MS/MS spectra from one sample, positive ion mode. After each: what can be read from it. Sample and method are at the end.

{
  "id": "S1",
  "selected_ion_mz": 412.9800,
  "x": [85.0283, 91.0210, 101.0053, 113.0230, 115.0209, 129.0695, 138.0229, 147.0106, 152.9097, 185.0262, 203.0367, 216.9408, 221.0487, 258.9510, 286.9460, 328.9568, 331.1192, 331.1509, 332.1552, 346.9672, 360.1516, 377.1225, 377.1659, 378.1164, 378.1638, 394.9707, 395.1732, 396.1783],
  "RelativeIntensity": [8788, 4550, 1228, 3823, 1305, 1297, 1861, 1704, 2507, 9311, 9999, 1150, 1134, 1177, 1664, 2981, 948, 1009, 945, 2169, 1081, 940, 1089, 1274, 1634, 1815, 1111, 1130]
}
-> Reads as metal adduct ion. (p = 0.55). It comes off at 4.5 min.

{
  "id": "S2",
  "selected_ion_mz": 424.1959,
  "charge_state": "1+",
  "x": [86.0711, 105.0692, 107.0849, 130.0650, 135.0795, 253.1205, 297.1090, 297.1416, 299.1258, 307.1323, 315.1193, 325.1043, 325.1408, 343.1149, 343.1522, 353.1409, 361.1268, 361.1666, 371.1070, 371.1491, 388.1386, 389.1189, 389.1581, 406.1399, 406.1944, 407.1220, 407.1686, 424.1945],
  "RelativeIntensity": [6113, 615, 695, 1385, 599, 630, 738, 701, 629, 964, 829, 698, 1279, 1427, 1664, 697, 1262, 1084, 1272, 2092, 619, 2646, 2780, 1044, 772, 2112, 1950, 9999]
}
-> Tentative composition C21H30NO8+. Another ion of the same compound would help confirm this. It comes off at 4.5 min.

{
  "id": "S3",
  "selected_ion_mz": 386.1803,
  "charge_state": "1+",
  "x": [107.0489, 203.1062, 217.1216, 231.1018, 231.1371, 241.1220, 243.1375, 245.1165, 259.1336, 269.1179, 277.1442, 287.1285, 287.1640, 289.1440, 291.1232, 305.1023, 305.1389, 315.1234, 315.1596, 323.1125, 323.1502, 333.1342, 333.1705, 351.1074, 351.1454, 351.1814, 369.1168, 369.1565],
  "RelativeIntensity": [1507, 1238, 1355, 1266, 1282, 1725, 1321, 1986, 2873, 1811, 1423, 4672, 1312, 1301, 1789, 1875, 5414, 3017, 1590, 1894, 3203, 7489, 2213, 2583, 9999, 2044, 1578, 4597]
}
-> Likely formula C18H24O8 ([M+NH4]+, ion C18H28NO8+). (p = 0.98). It comes off at 4.5 min.
Assigned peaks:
  107.0489 = C7H7O+
  203.1062 = C13H15O2+
  217.1216 = C14H17O2+
  231.1371 = C15H19O2+
  241.1220 = C16H17O2+
  243.1375 = C16H19O2+
  245.1165 = C15H17O3+
  259.1336 = C16H19O3+
  269.1179 = C17H17O3+
  277.1442 = C16H21O4+
  287.1285 = C17H19O4+ (CH9NO4 lost)
  289.1440 = C17H21O4+ (CH7NO4 lost)
  291.1232 = C16H19O5+ (C2H9NO3 lost)
  305.1023 = C16H17O6+ (C2H11NO2 lost)
  305.1389 = C17H21O5+ (CH7NO3 lost)
  315.1234 = C18H19O5+ (H9NO3 lost)
  323.1125 = C16H19O7+ (C2H9NO lost)
  333.1342 = C18H21O6+ (2 H2O + NH3 lost)

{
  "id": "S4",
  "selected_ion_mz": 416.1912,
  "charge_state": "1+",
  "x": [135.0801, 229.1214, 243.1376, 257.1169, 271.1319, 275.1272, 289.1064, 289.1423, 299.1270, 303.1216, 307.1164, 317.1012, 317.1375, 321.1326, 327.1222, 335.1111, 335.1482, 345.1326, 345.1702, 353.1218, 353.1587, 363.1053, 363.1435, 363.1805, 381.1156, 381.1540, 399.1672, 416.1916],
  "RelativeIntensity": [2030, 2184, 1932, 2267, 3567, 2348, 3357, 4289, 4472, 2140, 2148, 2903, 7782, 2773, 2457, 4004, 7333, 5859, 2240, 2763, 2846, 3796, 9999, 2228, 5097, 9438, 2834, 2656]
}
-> Likely formula C19H26O9 ([M+NH4]+, ion C19H30NO9+). (p = 0.88). It comes off at 4.5 min.
Assigned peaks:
  135.0801 = C9H11O+
  243.1376 = C16H19O2+
  257.1169 = C16H17O3+
  271.1319 = C17H19O3+
  275.1272 = C16H19O4+
  289.1064 = C16H17O5+
  289.1423 = C17H21O4+
  299.1270 = C18H19O4+
  303.1216 = C17H19O5+
  307.1164 = C16H19O6+
  317.1012 = C17H17O6+ (C2H13NO3 lost)
  317.1375 = C18H21O5+ (CH9NO4 lost)
  321.1326 = C17H21O6+ (C2H9NO3 lost)
  327.1222 = C19H19O5+ (H11NO4 lost)
  335.1111 = C17H19O7+ (C2H11NO2 lost)
  335.1482 = C18H23O6+ (CH7NO3 lost)
  345.1326 = C19H21O6+ (H9NO3 lost)
  353.1218 = C17H21O8+ (C2H9NO lost)
  353.1587 = C18H25O7+ (CH5NO2 lost)
  363.1435 = C19H23O7+ (2 H2O + NH3 lost)
  381.1540 = C19H25O8+ (H2O + NH3 lost)
  416.1916 = precursor

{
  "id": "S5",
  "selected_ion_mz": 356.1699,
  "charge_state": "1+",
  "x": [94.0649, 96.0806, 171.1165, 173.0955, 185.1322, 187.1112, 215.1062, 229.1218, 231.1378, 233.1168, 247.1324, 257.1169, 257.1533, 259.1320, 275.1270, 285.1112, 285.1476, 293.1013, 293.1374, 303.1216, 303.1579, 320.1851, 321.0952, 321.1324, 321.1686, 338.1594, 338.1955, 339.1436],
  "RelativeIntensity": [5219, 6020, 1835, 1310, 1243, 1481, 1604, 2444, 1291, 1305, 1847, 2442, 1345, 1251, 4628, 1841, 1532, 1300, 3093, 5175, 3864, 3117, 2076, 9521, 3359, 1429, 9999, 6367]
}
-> The ion is C17H26NO7+. (p = 1.00). It comes off at 4.5 min.
Assigned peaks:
  171.1165 = C13H15+
  173.0955 = C12H13O+
  185.1322 = C14H17+
  187.1112 = C13H15O+
  215.1062 = C14H15O2+
  229.1218 = C15H17O2+
  231.1378 = C15H19O2+
  233.1168 = C14H17O3+
  247.1324 = C15H19O3+
  257.1169 = C16H17O3+ (CH9NO4 lost)
  259.1320 = C16H19O3+ (CH7NO4 lost)
  275.1270 = C16H19O4+ (CH7NO3 lost)
  285.1112 = C17H17O4+ (H9NO3 lost)
  293.1013 = C15H17O6+ (C2H9NO lost)
  293.1374 = C16H21O5+ (CH5NO2 lost)
  303.1216 = C17H19O5+ (2 H2O + NH3 lost)
  321.1324 = C17H21O6+ (H2O + NH3 lost)
  338.1594 = C17H24NO6+ (H2O lost)
  339.1436 = C17H23O7+ (NH3 lost)

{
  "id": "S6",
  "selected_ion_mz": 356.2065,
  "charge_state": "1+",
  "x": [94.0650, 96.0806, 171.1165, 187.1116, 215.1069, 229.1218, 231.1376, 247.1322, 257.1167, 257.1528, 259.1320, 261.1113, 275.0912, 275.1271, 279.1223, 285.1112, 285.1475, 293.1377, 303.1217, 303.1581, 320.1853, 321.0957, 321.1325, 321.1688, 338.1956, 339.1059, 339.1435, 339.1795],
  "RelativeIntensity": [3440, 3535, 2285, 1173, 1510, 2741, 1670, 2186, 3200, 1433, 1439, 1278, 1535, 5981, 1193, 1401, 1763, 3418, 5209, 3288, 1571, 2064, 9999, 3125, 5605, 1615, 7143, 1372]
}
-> The ion is C18H30NO6+. (p = 0.93). It comes off at 4.5 min.
Assigned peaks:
  171.1165 = C13H15+
  187.1116 = C13H15O+
  229.1218 = C15H17O2+
  231.1376 = C15H19O2+
  247.1322 = C15H19O3+
  257.1167 = C16H17O3+ (C2H13NO3 lost)
  257.1528 = C17H21O2+ (CH9NO4 lost)
  259.1320 = C16H19O3+ (C2H11NO3 lost)
  261.1113 = C15H17O4+ (C3H13NO2 lost)
  275.1271 = C16H19O4+ (C2H11NO2 lost)
  279.1223 = C15H19O5+ (C3H11NO lost)
  285.1475 = C18H21O3+ (H9NO3 lost)
  293.1377 = C16H21O5+ (C2H9NO lost)
  303.1581 = C18H23O4+ (2 H2O + NH3 lost)
  320.1853 = C18H26NO4+ (2 H2O lost)
  321.1688 = C18H25O5+ (H2O + NH3 lost)
  338.1956 = C18H28NO5+ (H2O lost)
  339.1795 = C18H27O6+ (NH3 lost)

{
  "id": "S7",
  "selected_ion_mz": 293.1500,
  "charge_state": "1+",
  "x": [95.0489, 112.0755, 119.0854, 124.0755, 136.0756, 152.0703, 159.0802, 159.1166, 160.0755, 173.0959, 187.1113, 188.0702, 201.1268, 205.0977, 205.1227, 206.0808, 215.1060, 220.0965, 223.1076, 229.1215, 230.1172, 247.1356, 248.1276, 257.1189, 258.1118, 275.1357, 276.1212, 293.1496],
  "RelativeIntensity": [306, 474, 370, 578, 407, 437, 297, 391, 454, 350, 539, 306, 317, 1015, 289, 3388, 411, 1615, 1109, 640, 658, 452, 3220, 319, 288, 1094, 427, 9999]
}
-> The ion is C15H21N2O4+. This scan alone may not settle the call. (p = 0.94). It comes off at 4.5 min.
Assigned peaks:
  95.0489 = C6H7O+
  112.0755 = C6H10NO+
  119.0854 = C9H11+
  124.0755 = C7H10NO+
  136.0756 = C8H10NO+
  152.0703 = C8H10NO2+
  159.0802 = C11H11O+
  159.1166 = C12H15+
  160.0755 = C10H10NO+
  173.0959 = C12H13O+
  187.1113 = C13H15O+
  188.0702 = C11H10NO2+
  201.1268 = C14H17O+ (CH4N2O3 lost)
  205.0977 = C11H13N2O2+ (C4H8O2 lost)
  205.1227 = C13H17O2+ (C2H4N2O2 lost)
  206.0808 = C11H12NO3+ (C4H9NO lost)
  215.1060 = C14H15O2+ (CH6N2O2 lost)
  220.0965 = C12H14NO3+ (C3H7NO lost)
  223.1076 = C11H15N2O3+ (C4H6O lost)
  230.1172 = C14H16NO2+ (CH5NO2 lost)
  248.1276 = C14H18NO3+ (CH3NO lost)
  258.1118 = C15H16NO3+ (H2O + NH3 lost)
  276.1212 = C15H18NO4+ (NH3 lost)
  293.1496 = precursor
Ranked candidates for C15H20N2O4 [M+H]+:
  Bripiodionen, CC(C)C1OC(=C2C(=O)C(CC(N)=O)N=C2O)C=CC1C, p=9%
  Epiderstatin, CC1CC(C)C(O)=NC1=CC(=O)CC1CC(=O)N=C(O)C1, p=6%
  none of these, p=85%

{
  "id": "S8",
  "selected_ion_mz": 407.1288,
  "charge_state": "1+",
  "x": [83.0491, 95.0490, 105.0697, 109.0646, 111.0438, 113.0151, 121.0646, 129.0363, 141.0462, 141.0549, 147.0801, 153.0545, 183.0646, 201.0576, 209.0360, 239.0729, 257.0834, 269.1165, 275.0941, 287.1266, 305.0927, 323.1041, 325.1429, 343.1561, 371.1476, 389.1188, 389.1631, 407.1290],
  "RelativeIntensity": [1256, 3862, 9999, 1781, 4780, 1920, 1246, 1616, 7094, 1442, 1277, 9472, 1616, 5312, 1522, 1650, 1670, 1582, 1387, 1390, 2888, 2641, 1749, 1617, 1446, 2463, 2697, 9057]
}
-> Likely formula C18H24O9 ([M+Na]+, ion C18H24NaO9+). Another ion of the same compound would help confirm this. (p = 0.80). It comes off at 4.5 min.
Assigned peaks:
  83.0491 = C5H7O+
  95.0490 = C6H7O+
  105.0697 = C8H9+
  109.0646 = C7H9O+
  111.0438 = C6H7O2+
  121.0646 = C8H9O+
  141.0549 = C7H9O3+
  147.0801 = C10H11O+
  153.0545 = C8H9O3+
  183.0646 = C9H11O4+
  269.1165 = C17H17O3+
  287.1266 = C17H19O4+
  389.1188 = C18H22NaO8+ (H2O lost)
  407.1290 = precursor

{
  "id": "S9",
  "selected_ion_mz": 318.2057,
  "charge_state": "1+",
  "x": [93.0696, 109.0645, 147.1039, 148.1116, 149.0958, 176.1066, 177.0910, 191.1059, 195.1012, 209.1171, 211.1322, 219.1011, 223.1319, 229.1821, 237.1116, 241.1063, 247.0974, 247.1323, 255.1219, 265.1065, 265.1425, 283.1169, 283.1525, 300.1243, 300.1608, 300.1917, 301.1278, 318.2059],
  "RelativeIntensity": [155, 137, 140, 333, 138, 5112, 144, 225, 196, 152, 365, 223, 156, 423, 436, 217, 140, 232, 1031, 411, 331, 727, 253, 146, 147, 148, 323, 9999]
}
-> Tentative composition C19H28NO3+. (p = 0.65). It comes off at 4.6 min.
Assigned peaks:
  148.1116 = C10H14N+
  176.1066 = C11H14NO+
  191.1059 = C12H15O2+
  211.1322 = C12H19O3+
  219.1011 = C13H15O3+ (C6H13N lost)
  247.1323 = C15H19O3+ (C4H9N lost)
  318.2059 = precursor

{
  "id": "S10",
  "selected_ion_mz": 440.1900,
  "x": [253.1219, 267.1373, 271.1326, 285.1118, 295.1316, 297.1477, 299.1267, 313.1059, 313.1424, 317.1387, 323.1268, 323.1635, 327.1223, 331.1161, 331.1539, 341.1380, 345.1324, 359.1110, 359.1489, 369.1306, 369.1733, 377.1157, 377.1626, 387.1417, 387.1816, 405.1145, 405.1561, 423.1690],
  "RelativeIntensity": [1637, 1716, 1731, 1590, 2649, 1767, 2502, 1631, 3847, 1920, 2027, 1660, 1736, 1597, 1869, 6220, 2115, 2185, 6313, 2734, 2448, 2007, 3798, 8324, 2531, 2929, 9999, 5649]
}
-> Likely formula C21H26O9 ([M+NH4]+, ion C21H30NO9+). (p = 0.94). It comes off at 4.6 min.
Assigned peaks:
  267.1373 = C18H19O2+
  271.1326 = C17H19O3+
  295.1316 = C19H19O3+
  297.1477 = C19H21O3+
  299.1267 = C18H19O4+
  313.1059 = C18H17O5+
  313.1424 = C19H21O4+
  317.1387 = C18H21O5+
  323.1268 = C20H19O4+
  327.1223 = C19H19O5+
  331.1161 = C18H19O6+
  331.1539 = C19H23O5+
  341.1380 = C20H21O5+ (CH9NO4 lost)
  345.1324 = C19H21O6+ (C2H9NO3 lost)
  359.1110 = C19H19O7+ (C2H11NO2 lost)
  359.1489 = C20H23O6+ (CH7NO3 lost)
  387.1417 = C21H23O7+ (2 H2O + NH3 lost)

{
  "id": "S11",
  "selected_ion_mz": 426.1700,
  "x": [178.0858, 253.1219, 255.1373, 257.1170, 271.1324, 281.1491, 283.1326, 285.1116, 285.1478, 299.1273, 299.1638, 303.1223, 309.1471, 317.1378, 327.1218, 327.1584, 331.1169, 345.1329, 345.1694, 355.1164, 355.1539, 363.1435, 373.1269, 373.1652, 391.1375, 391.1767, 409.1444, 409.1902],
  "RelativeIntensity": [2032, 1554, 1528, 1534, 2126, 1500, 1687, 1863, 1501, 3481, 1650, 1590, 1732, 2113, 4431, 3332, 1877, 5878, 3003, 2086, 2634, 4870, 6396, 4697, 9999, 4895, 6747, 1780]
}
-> Precursor loses NH3 to 409.1444. It comes off at 4.6 min.

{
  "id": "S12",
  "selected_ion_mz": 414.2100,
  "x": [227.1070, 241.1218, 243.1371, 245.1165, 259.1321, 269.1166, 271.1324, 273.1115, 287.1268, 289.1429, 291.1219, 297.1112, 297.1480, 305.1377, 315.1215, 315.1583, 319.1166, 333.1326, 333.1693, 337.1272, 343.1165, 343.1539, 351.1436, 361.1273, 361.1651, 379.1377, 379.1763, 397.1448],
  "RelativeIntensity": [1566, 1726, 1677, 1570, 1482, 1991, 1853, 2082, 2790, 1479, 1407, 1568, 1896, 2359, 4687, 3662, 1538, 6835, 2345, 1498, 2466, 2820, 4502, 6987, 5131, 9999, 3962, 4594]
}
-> Likely formula C20H28O8 ([M+NH4]+, ion C20H32NO8+). (p = 0.97). It comes off at 4.7 min.
Assigned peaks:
  227.1070 = C15H15O2+
  269.1166 = C17H17O3+
  271.1324 = C17H19O3+
  287.1268 = C17H19O4+
  289.1429 = C17H21O4+
  297.1112 = C18H17O4+
  297.1480 = C19H21O3+
  305.1377 = C17H21O5+
  315.1215 = C18H19O5+ (C2H13NO3 lost)
  315.1583 = C19H23O4+ (CH9NO4 lost)
  319.1166 = C17H19O6+ (C3H13NO2 lost)
  333.1326 = C18H21O6+ (C2H11NO2 lost)
  333.1693 = C19H25O5+ (CH7NO3 lost)
  337.1272 = C17H21O7+ (C3H11NO lost)
  343.1539 = C20H23O5+ (H9NO3 lost)
  351.1436 = C18H23O7+ (C2H9NO lost)
  361.1651 = C20H25O6+ (2 H2O + NH3 lost)
  379.1763 = C20H27O7+ (H2O + NH3 lost)

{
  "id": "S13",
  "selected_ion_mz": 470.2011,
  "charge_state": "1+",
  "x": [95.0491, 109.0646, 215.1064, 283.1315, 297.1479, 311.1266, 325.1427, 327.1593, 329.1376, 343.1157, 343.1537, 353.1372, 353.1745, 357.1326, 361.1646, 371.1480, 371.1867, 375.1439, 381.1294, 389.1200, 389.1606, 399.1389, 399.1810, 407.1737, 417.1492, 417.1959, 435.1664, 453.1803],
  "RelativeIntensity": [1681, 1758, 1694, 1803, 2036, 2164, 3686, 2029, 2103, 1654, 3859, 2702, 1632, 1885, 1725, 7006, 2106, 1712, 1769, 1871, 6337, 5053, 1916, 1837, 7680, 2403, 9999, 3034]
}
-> Likely formula C22H28O10 ([M+NH4]+, ion C22H32NO10+). (p = 0.94). It comes off at 4.8 min.
Assigned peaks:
  95.0491 = C6H7O+
  109.0646 = C7H9O+
  215.1064 = C14H15O2+
  297.1479 = C19H21O3+
  311.1266 = C19H19O4+
  325.1427 = C20H21O4+
  327.1593 = C20H23O4+
  329.1376 = C19H21O5+
  343.1157 = C19H19O6+
  343.1537 = C20H23O5+
  353.1372 = C21H21O5+
  357.1326 = C20H21O6+
  361.1646 = C20H25O6+
  371.1480 = C21H23O6+ (CH9NO4 lost)
  375.1439 = C20H23O7+ (C2H9NO3 lost)
  389.1606 = C21H25O7+ (CH7NO3 lost)

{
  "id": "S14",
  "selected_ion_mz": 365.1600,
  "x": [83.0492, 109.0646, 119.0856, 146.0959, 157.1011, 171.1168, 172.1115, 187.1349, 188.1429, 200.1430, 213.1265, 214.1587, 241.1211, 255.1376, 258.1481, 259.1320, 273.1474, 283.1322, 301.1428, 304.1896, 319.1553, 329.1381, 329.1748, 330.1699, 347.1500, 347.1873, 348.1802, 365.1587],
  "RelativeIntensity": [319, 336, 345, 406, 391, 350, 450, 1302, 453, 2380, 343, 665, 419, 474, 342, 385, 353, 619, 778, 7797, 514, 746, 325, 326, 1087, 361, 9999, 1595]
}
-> Likely formula C19H24O7 ([M+H]+, ion C19H25O7+). Some main peaks are unassigned, so the spectrum may be mixed. It comes off at 4.8 min.

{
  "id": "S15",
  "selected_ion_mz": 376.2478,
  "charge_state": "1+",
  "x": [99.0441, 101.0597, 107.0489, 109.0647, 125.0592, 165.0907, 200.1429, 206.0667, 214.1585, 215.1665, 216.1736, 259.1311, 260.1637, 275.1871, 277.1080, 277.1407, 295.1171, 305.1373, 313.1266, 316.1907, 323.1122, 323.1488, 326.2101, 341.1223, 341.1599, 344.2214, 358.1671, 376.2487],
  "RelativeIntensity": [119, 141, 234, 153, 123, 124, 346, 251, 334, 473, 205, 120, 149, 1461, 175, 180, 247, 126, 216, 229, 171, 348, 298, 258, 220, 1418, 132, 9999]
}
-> Likely formula C22H33NO4 ([M+H]+, ion C22H34NO4+). (p = 0.77). It comes off at 4.9 min.
Assigned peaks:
  99.0441 = C5H7O2+
  101.0597 = C5H9O2+
  107.0489 = C7H7O+
  109.0647 = C7H9O+
  125.0592 = C7H9O2+
  165.0907 = C10H13O2+
  200.1429 = C14H18N+
  214.1585 = C15H20N+
  215.1665 = C15H21N+•
  216.1736 = C15H22N+
  259.1311 = C16H19O3+
  260.1637 = C16H22NO2+
  275.1871 = C17H25NO2+•
  316.1907 = C19H26NO3+ (C3H8O lost)
  326.2101 = C21H28NO2+ (CH6O2 lost)
  344.2214 = C21H30NO3+ (CH4O lost)
  376.2487 = precursor
